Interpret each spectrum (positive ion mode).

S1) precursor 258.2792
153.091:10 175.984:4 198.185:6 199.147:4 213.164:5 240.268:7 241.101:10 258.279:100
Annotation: Ion formula probably C16H36NO+. Retention 582 s.

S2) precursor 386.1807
259.096:38[C15H15O4+] 287.092:35[C16H15O5+ (loss of C2H13NO3)] 287.128:30[C17H19O4+ (loss of CH9NO4)] 305.103:61[C16H17O6+ (loss of C2H11NO2)] 323.114:56[C16H19O7+ (loss of C2H9NO)] 333.097:66 333.134:39[C18H21O6+ (loss of 2 H2O + NH3)] 351.108:100 351.145:50[C18H23O7+ (loss of H2O + NH3)] 369.116:67
Annotation: Ion C18H28NO8+, likely [M+NH4]+ of C18H24O8; structure open. (p = 0.98). Retention 170 s.

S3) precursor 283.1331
209.117:100 222.104:31[C16H14O+•] 223.114:22 223.148:17 237.128:80[C17H17O+ (loss of CH2O2)] 237.164:17 265.123:22[C18H17O2+ (loss of H2O)] 265.181:56 265.216:19 283.133:37[precursor]
Annotation: Composition C18H19O3+; not identified further. (p = 0.96). Retention 582 s.

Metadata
Source given for the study: environmental samples
Mass spectrometer: Q Exactive
Preparation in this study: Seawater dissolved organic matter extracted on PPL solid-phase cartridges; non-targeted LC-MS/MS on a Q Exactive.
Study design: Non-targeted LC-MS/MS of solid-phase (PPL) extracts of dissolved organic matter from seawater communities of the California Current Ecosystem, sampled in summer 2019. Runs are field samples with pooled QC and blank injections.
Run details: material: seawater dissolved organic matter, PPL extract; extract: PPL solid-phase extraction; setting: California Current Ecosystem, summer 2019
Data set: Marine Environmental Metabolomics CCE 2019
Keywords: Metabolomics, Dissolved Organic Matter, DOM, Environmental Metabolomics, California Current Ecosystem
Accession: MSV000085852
